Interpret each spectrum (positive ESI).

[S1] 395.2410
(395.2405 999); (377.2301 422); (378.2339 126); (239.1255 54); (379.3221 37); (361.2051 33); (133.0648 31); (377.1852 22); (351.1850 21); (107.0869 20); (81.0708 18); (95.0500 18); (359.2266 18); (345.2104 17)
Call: Likely formula C20H36O6 ([M+Na]+, ion C20H36NaO6+). A better scan would help confirm this. RT 294 s.
Peaks:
81.0708: C6H9+
95.0500: C6H7O+
133.0648: C9H9O+
239.1255: C11H20NaO4+
377.2301: C20H34NaO5+
395.2405: C20H36NaO6+ precursor

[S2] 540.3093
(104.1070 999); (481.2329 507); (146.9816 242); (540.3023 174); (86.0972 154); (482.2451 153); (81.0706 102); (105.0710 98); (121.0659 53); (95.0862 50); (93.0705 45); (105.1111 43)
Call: A weak lead: LPC 18:3, C26H48NO7P, [M+Na]+. RT 295 s.
Peaks:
81.0706: C6H9+
86.0972: C5H12N+
93.0705: C7H9+
95.0862: C7H11+
104.1070: C5H14NO+
146.9816: C2H5NaO4P+
481.2329: C23H39NaO7P+
540.3023: C26H48NNaO7P+ precursor

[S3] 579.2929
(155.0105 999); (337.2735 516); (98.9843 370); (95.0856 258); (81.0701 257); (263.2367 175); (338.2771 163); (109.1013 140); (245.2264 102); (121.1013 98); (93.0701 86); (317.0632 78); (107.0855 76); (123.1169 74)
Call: Best ion formula, uncertain: C27H48O11P+. Likely class: Glycerophospholipids. RT 295 s.
Peaks:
81.0701: C6H9+
93.0701: C7H9+
95.0856: C7H11+
98.9843: H4O4P+
107.0855: C8H11+
109.1013: C8H13+
123.1169: C9H15+
155.0105: C3H8O5P+
245.2264: C18H29+
263.2367: C18H31O+
317.0632: C9H18O10P+
337.2735: C21H37O3+

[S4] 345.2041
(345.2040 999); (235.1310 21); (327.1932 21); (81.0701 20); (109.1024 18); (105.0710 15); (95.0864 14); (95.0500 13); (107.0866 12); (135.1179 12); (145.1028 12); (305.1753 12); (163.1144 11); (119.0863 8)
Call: Likely formula C19H30O4 ([M+Na]+, ion C19H30NaO4+). RT 297 s.
Peaks:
81.0701: C6H9+
95.0500: C6H7O+
95.0864: C7H11+
119.0863: C9H11+
135.1179: C10H15+
235.1310: C12H20NaO3+
327.1932: C19H28NaO3+
345.2040: C19H30NaO4+ precursor

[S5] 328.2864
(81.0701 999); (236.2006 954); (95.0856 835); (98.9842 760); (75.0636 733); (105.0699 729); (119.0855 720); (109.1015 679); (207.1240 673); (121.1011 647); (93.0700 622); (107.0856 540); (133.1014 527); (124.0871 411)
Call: Tentative formulas, best first: C19H38NO3+, score 0.57. If right, neutral C19H37NO3, [M+H]+. Under C19H38NO3+: fragments: 133.1014 C10H13+, 119.0855 C9H11+, 109.1015 C8H13+, 107.0856 C8H11+, 105.0699 C8H9+, 95.0856 C7H11+, 93.0700 C7H9+, 81.0701 C6H9+. RT 298 s.

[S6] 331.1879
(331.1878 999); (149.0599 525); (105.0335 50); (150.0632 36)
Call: Tentatively 2-(2-heptoxyethoxy)ethyl benzoate, CCCCCCCOCCOCCOC(=O)c1ccccc1 (C18H28O4, [M+Na]+). RT 299 s.
Peaks:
105.0335: C7H5O+
149.0599: C9H9O2+
331.1878: C18H28NaO4+ precursor
Ranked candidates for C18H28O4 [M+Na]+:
0.56 2-(2-heptoxyethoxy)ethyl benzoate, CCCCCCCOCCOCCOC(=O)c1ccccc1
0.44 other

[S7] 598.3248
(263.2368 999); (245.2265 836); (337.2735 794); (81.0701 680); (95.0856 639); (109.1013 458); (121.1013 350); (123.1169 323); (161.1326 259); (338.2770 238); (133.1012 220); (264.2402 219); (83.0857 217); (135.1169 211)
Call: A weak lead: SQMG 18:2, C27H48O11S, [M+NH4]+. RT 299 s.
Peaks:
81.0701: C6H9+
83.0857: C6H11+
95.0856: C7H11+
109.1013: C8H13+
123.1169: C9H15+
133.1012: C10H13+
135.1169: C10H15+
161.1326: C12H17+
245.2265: C18H29+
263.2368: C18H31O+
337.2735: C21H37O3+

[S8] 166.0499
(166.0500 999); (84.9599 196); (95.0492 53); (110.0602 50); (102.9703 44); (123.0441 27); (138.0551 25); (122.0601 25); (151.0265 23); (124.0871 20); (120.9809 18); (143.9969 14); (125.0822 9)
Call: Reads as calcium adduct ion (CaC2H12N3O3+). RT 299 s.

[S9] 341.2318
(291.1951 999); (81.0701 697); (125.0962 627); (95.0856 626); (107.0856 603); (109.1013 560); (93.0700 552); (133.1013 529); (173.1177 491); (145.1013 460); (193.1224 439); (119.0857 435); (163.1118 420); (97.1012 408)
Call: A weak lead: FA 18:3;O3 methyl ester, C19H32O5, [M+H]+. RT 299 s.
Peaks:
81.0701: C6H9+
93.0700: C7H9+
95.0856: C7H11+
97.1012: C7H13+
107.0856: C8H11+
109.1013: C8H13+
119.0857: C9H11+
125.0962: C8H13O+
133.1013: C10H13+
145.1013: C11H13+
163.1118: C11H15O+
173.1177: C9H17O3+
193.1224: C12H17O2+
291.1951: C18H27O3+

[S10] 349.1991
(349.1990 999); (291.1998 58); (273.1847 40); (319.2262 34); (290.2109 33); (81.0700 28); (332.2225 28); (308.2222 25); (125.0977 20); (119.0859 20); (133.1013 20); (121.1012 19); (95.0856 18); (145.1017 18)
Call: Likely formula C18H30O5 ([M+Na]+, ion C18H30NaO5+). RT 300 s.

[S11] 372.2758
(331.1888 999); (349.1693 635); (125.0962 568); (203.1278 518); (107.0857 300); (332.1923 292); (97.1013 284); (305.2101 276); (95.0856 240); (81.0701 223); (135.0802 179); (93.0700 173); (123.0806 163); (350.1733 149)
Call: Best ion formula, uncertain: C20H38NO5+. RT 300 s.
Peaks:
81.0701: C6H9+
93.0700: C7H9+
95.0856: C7H11+
97.1013: C7H13+
107.0857: C8H11+
123.0806: C8H11O+
125.0962: C8H13O+
135.0802: C9H11O+
203.1278: C10H19O4+
305.2101: C19H29O3+

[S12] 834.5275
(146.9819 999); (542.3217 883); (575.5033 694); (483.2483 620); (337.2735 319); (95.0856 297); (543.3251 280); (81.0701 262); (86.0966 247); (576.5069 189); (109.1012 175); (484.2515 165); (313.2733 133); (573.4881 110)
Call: Best ion formula, uncertain: C44H78NNaO10P+. This ion alone may not settle the call. RT 300 s.
Peaks:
81.0701: C6H9+
86.0966: C5H12N+
95.0856: C7H11+
109.1012: C8H13+
146.9819: C2H5NaO4P+
313.2733: C19H37O3+
337.2735: C21H37O3+
483.2483: C23H41NaO7P+

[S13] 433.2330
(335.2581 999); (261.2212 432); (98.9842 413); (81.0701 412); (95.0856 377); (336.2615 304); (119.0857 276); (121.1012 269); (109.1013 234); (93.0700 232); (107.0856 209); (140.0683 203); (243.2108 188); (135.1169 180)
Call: Likely formula C21H37O7P ([M+H]+, ion C21H38O7P+). Likely class: Glycerophospholipids. RT 301 s.
Peaks:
81.0701: C6H9+
93.0700: C7H9+
95.0856: C7H11+
98.9842: H4O4P+
107.0856: C8H11+
109.1013: C8H13+
119.0857: C9H11+
135.1169: C10H15+
243.2108: C18H27+
261.2212: C18H29O+
335.2581: C21H35O3+

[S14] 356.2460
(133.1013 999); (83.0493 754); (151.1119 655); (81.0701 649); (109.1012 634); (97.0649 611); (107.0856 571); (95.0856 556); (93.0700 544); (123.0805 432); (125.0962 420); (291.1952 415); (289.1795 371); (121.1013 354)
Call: Small ions: 151.1119 C10H15O+, 133.1013 C10H13+, 125.0962 C8H13O+, 109.1012 C8H13+, 107.0856 C8H11+, 97.0649 C6H9O+, 95.0856 C7H11+, 93.0700 C7H9+, 83.0493 C5H7O+, 81.0701 C6H9+. RT 304 s.

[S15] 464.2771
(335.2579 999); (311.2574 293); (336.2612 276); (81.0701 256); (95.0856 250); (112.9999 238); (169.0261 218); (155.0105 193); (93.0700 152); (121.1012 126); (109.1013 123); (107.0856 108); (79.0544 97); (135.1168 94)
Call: Likely formula C22H39O7P ([M+NH4]+, ion C22H43NO7P+). This ion alone may not settle the call. RT 304 s.
Peaks:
79.0544: C6H7+
81.0701: C6H9+
93.0700: C7H9+
95.0856: C7H11+
107.0856: C8H11+
109.1013: C8H13+
112.9999: CH6O4P+
135.1168: C10H15+
155.0105: C3H8O5P+
169.0261: C4H10O5P+
311.2574: C19H35O3+
335.2579: C21H35O3+

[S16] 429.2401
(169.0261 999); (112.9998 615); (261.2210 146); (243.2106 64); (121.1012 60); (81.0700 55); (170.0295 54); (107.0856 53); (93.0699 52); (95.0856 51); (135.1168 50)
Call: Tentative formulas, best first: C22H38O6P+, score 0.71; C27H34NaO3+, score 0.09. If right, neutral C22H37O6P, [M+H]+. Under C22H38O6P+: fragments: 261.2210 C18H29O+, 243.2106 C18H27+, 169.0261 C4H10O5P+, 135.1168 C10H15+, 112.9998 CH6O4P+, 107.0856 C8H11+, 95.0856 C7H11+, 93.0699 C7H9+, 81.0700 C6H9+. RT 305 s.

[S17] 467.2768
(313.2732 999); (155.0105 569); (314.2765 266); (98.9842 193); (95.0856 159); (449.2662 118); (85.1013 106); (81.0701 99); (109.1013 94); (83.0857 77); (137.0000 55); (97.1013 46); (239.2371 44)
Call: Best ion formula, uncertain: C22H44O8P+. Likely class: Glycerophospholipids. RT 306 s.
Peaks:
81.0701: C6H9+
83.0857: C6H11+
85.1013: C6H13+
95.0856: C7H11+
97.1013: C7H13+
98.9842: H4O4P+
109.1013: C8H13+
137.0000: C3H6O4P+
155.0105: C3H8O5P+
239.2371: C16H31O+
313.2732: C19H37O3+
449.2662: C22H42O7P+

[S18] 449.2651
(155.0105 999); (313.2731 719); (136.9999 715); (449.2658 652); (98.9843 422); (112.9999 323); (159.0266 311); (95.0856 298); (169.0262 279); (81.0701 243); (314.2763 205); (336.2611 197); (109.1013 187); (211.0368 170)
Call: [M+H]+ of C22H41O7P; a weak lead is CCCCCC=CCC=CCCCCCCCC(=O)OCC(O)COP(=O)(O)OC or something close to it. Likely class: Glycerophospholipids. A better scan would help confirm this. RT 307 s.
Peaks:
81.0701: C6H9+
95.0856: C7H11+
98.9843: H4O4P+
109.1013: C8H13+
112.9999: CH6O4P+
136.9999: C3H6O4P+
155.0105: C3H8O5P+
169.0262: C4H10O5P+
211.0368: C6H12O6P+
313.2731: C19H37O3+
449.2658: C22H42O7P+ precursor
Ranked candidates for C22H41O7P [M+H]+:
0.36 CCCCCC=CCC=CCCCCCCCC(=O)OCC(O)COP(=O)(O)OC
0.04 CCCCCC=CCC=CCCCCCCCC(=O)OC(CO)COP(=O)(O)OC (in silico)
0.60 other

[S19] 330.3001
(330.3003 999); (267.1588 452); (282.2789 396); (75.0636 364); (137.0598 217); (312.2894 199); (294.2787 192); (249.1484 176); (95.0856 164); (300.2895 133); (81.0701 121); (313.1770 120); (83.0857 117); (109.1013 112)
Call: Best ion formula, uncertain: C19H40NO3+. RT 308 s.
Peaks:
81.0701: C6H9+
83.0857: C6H11+
95.0856: C7H11+
109.1013: C8H13+
282.2789: C18H36NO+
294.2787: C19H36NO+
300.2895: C18H38NO2+
312.2894: C19H38NO2+
330.3003: C19H40NO3+ precursor

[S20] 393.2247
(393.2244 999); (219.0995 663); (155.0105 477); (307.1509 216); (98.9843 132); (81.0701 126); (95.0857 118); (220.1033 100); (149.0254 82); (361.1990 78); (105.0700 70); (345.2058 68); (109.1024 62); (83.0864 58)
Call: Likely formula C20H34O6 ([M+Na]+, ion C20H34NaO6+). RT 309 s.
Peaks:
81.0701: C6H9+
83.0864: C6H11+
95.0857: C7H11+
105.0700: C8H9+
219.0995: C11H16NaO3+
307.1509: C15H24NaO5+
361.1990: C19H30NaO5+
393.2244: C20H34NaO6+ precursor

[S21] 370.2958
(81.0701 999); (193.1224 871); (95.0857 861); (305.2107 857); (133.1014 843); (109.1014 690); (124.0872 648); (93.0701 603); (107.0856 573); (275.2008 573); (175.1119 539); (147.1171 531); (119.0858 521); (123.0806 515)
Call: Likely formula C21H36O4 ([M+NH4]+, ion C21H40NO4+). RT 310 s.
Peaks:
81.0701: C6H9+
93.0701: C7H9+
95.0857: C7H11+
107.0856: C8H11+
109.1014: C8H13+
119.0858: C9H11+
123.0806: C8H11O+
133.1014: C10H13+
147.1171: C11H15+
175.1119: C12H15O+
193.1224: C12H17O2+
275.2008: C18H27O2+

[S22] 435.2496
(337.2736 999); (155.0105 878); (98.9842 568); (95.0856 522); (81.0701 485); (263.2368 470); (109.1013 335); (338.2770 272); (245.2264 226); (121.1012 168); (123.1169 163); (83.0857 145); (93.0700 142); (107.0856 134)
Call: A weak lead: LPA 18:2, C21H39O7P, [M+H]+. RT 311 s.
Peaks:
81.0701: C6H9+
83.0857: C6H11+
93.0700: C7H9+
95.0856: C7H11+
98.9842: H4O4P+
107.0856: C8H11+
109.1013: C8H13+
123.1169: C9H15+
155.0105: C3H8O5P+
245.2264: C18H29+
263.2368: C18H31O+
337.2736: C21H37O3+

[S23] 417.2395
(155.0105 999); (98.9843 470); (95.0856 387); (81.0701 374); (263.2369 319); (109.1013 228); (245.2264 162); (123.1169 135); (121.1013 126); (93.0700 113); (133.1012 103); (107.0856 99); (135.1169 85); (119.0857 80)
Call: Best ion formula, uncertain: C21H38O6P+. RT 311 s.
Peaks:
81.0701: C6H9+
93.0700: C7H9+
95.0856: C7H11+
98.9843: H4O4P+
107.0856: C8H11+
109.1013: C8H13+
119.0857: C9H11+
123.1169: C9H15+
133.1012: C10H13+
135.1169: C10H15+
155.0105: C3H8O5P+
245.2264: C18H29+
263.2369: C18H31O+
Ranked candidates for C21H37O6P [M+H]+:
0.43 CPA(18:2(9Z,12Z)/0:0), CCCCCC=CCC=CCCCCCCCC(=O)OCC1COP(=O)(O)O1
0.57 other

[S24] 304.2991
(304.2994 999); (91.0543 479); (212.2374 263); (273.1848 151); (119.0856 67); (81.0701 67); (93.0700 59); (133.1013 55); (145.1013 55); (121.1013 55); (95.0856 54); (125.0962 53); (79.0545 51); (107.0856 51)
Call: [M]+ of C21H38N; a weak lead is Benzododecinium, CCCCCCCCCCCC[N+](C)(C)Cc1ccccc1 or something close to it. RT 312 s.
Peaks:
79.0545: C6H7+
81.0701: C6H9+
91.0543: C7H7+
93.0700: C7H9+
95.0856: C7H11+
107.0856: C8H11+
119.0856: C9H11+
133.1013: C10H13+
145.1013: C11H13+
212.2374: C14H30N+
304.2994: C21H38N+ precursor
Ranked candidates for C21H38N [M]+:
0.57 Benzododecinium, CCCCCCCCCCCC[N+](C)(C)Cc1ccccc1
0.43 other

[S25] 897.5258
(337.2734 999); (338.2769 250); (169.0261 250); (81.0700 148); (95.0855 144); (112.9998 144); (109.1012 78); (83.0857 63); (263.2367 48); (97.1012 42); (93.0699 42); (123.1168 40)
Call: Likely formula C22H41O7P ([2M+H]+, ion C44H83O14P2+). This ion alone may not settle the call. RT 313 s.
Peaks:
81.0700: C6H9+
83.0857: C6H11+
93.0699: C7H9+
95.0855: C7H11+
97.1012: C7H13+
109.1012: C8H13+
112.9998: CH6O4P+
123.1168: C9H15+
169.0261: C4H10O5P+
263.2367: C18H31O+
337.2734: C21H37O3+

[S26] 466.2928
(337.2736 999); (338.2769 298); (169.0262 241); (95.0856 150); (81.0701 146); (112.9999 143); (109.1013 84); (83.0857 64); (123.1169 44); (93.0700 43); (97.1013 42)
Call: [M+NH4]+ of C22H41O7P; a weak lead is CCCCCC=CCC=CCCCCCCCC(=O)OCC(O)COP(=O)(O)OC or something close to it. Likely class: Glycerophospholipids. RT 314 s.
Peaks:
81.0701: C6H9+
83.0857: C6H11+
93.0700: C7H9+
95.0856: C7H11+
97.1013: C7H13+
109.1013: C8H13+
112.9999: CH6O4P+
123.1169: C9H15+
169.0262: C4H10O5P+
337.2736: C21H37O3+
Ranked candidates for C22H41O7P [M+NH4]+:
0.52 CCCCCC=CCC=CCCCCCCCC(=O)OCC(O)COP(=O)(O)OC
0.04 CCCCCC=CCC=CCCCCCCCC(=O)OC(CO)COP(=O)(O)OC (in silico)
0.44 other

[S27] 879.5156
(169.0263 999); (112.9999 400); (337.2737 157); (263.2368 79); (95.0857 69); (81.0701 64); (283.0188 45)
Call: Small ions: 95.0857 C7H11+, 81.0701 C6H9+. RT 315 s.

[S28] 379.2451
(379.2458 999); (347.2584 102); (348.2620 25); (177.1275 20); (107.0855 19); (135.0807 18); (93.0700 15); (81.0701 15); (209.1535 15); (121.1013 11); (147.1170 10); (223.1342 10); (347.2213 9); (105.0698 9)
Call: Best ion formula, uncertain: C20H36NaO5+. A better scan would help confirm this. RT 315 s.

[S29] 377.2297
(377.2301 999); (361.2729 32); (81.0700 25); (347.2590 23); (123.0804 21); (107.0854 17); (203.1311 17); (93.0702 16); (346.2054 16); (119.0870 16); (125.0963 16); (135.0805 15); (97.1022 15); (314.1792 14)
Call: Best ion formula, uncertain: C20H34NaO5+. A better scan would help confirm this. RT 317 s.

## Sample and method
Organism: Zea mays
Acquired on: Q-Exactive
Preparation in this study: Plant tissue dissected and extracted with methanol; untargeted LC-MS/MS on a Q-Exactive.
Material: corn plant tissue
Extract: methanol
Treatment: untreated control
Data set: Corn-Bacillus Interaction V
Repository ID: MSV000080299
